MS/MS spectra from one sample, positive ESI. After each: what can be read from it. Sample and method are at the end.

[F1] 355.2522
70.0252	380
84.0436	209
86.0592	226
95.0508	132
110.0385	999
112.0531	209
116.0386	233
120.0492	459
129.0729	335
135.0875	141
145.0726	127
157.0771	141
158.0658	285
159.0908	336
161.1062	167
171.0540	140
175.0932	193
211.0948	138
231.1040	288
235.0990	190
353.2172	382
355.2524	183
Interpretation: Fragments with one fitting formula: 86.0592 C4H8NO+, 84.0436 C4H6NO+. It comes off at 4.1 min.

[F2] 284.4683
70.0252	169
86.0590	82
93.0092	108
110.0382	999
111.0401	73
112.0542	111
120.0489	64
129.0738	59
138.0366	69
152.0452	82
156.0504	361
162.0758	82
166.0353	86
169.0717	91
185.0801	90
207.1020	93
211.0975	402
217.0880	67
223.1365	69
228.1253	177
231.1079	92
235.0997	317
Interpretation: Unknown. It comes off at 4.1 min.

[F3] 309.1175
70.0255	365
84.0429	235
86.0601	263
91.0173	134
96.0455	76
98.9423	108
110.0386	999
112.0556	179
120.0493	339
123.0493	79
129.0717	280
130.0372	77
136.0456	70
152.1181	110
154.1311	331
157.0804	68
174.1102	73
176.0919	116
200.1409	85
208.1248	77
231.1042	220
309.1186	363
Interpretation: Fragments with one fitting formula: 152.1181 C8H14N3+, 86.0601 C4H8NO+. It comes off at 4.1 min.

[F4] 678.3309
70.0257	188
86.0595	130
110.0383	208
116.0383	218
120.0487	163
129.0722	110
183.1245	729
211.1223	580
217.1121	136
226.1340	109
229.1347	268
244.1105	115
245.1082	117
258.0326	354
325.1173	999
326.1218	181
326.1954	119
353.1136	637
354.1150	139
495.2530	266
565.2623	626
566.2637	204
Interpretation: Fragments with one fitting formula: 86.0595 C4H8NO+. It comes off at 4.2 min.

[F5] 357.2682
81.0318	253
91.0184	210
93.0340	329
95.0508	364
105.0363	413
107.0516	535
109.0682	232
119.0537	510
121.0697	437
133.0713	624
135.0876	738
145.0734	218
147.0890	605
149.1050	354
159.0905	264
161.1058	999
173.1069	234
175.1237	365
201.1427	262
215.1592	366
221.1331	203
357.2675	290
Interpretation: Fragments with one fitting formula: 93.0340 C6H5O+. It comes off at 4.3 min.

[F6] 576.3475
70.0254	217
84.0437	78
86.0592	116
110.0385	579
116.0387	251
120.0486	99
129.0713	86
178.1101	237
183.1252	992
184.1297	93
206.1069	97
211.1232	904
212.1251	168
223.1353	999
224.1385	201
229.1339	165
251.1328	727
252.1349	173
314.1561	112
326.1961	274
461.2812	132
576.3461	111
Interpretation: Fragments with one fitting formula: 86.0592 C4H8NO+, 84.0437 C4H6NO+. It comes off at 4.3 min.

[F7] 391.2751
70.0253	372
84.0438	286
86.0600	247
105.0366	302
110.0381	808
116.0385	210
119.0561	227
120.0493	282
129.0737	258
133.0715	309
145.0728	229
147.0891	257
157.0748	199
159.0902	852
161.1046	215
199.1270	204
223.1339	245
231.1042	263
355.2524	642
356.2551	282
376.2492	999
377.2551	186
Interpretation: Mass differences fit 2 H2O to 355.2524. Fragments with one fitting formula: 86.0600 C4H8NO+, 84.0438 C4H6NO+. It comes off at 4.4 min.

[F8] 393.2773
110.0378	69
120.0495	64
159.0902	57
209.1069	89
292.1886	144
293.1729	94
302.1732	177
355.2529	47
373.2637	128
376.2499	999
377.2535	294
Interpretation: Mass differences fit NH3 to 376.2499. Formula candidates: C19H41N2O4S+ (score 0.28, explains 34%); C22H37N2O4+ (score 0.22, explains 25%). It comes off at 4.4 min.

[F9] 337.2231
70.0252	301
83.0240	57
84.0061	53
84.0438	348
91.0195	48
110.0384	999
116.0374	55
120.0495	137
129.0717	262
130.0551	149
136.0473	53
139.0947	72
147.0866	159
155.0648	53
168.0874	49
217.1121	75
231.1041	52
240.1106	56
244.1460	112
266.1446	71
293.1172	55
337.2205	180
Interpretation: Fragments with one fitting formula: 84.0438 C4H6NO+, 83.0240 C3H3N2O+. It comes off at 4.6 min.

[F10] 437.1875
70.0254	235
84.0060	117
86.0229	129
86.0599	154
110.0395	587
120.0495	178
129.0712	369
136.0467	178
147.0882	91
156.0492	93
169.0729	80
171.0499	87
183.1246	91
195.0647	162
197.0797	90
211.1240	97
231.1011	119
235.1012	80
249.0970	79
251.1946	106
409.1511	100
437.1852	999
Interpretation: Fragments with one fitting formula: 86.0599 C4H8NO+, 86.0229 C3H4NO2+. It comes off at 4.6 min.

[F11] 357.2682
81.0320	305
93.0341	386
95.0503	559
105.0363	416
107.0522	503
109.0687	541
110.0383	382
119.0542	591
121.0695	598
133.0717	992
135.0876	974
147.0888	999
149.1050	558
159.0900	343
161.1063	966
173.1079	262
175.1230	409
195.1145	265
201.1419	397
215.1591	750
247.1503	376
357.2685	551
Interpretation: Fragments with one fitting formula: 93.0341 C6H5O+. It comes off at 4.6 min.

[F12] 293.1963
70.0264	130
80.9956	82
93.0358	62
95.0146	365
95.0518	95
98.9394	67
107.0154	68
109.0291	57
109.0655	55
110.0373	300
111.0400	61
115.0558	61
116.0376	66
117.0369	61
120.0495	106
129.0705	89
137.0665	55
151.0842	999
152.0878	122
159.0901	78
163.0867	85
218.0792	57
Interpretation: Not annotated. It comes off at 4.8 min.

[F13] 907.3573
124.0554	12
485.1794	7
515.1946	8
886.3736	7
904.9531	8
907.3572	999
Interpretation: Best ion formula, uncertain: C42H60NaO20+. A better scan would help confirm this. It comes off at 6.6 min.

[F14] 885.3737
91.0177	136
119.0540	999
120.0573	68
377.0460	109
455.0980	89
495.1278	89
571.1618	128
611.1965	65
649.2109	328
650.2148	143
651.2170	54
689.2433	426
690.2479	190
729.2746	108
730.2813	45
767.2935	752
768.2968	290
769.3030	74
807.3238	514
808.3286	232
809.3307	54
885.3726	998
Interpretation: Best ion formula, uncertain: C42H61O20+. Another ion of the same compound would help confirm this. It comes off at 6.6 min.

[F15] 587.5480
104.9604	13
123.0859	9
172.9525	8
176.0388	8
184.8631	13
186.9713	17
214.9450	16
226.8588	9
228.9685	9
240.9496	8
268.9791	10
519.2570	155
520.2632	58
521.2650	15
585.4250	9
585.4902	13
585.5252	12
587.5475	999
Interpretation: Likely inorganic or metal-containing ion. A better scan would help confirm this. It comes off at 7.1 min.

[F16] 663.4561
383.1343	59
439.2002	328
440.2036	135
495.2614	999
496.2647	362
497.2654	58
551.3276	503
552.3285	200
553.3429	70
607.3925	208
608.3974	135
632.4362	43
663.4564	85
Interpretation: Best ion formula, uncertain: C42H64O4P+. This spectrum alone may not be enough to confirm it. It comes off at 8.5 min.

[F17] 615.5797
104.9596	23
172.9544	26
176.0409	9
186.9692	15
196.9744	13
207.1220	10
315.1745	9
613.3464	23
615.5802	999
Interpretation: Likely inorganic or metal-containing ion. It comes off at 9.0 min.

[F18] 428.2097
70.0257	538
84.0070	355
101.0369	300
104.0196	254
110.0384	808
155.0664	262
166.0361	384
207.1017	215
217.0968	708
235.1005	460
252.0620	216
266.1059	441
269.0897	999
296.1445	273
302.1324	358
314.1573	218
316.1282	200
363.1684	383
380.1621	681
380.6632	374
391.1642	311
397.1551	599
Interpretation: Probably not a sample metabolite as such: calcium adduct ion, CaC17H39NO6Cl+. It comes off at 9.4 min.

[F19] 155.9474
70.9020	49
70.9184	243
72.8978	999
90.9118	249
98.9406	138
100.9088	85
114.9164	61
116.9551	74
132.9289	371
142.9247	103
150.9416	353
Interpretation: Likely inorganic or metal-containing ion. It comes off at 9.5 min.

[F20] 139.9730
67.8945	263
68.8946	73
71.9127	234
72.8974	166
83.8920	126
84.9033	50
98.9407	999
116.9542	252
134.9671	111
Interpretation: Likely inorganic or metal-containing ion. It comes off at 9.6 min.

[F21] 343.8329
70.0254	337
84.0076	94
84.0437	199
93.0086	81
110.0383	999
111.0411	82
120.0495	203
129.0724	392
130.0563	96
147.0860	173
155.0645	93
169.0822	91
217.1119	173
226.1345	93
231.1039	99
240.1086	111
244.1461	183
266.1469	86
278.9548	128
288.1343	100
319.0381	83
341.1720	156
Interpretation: Fragments with one fitting formula: 84.0437 C4H6NO+, 84.0076 C3H2NO2+. It comes off at 9.7 min.

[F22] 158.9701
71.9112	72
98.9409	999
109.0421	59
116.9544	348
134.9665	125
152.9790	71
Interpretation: Likely inorganic or metal-containing ion. It comes off at 9.7 min.

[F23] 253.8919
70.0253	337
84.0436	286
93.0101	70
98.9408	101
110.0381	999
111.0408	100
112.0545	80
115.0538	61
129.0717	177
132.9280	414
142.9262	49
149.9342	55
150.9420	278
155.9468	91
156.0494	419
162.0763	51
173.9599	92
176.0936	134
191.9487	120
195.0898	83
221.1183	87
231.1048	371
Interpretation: Unassigned. It comes off at 9.9 min.

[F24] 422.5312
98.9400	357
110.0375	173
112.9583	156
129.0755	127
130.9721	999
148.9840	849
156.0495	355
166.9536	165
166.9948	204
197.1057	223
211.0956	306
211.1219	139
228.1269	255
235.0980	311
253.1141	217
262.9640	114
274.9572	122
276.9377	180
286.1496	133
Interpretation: Likely inorganic or metal-containing ion. A better scan would help confirm this. It comes off at 10.0 min.

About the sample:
Organism or sample type: Paenibacillus
Instrument: impact HD
Time: 48 h
Treatment: coffee extract
Medium: BHI
Material: bacterial culture extract
Data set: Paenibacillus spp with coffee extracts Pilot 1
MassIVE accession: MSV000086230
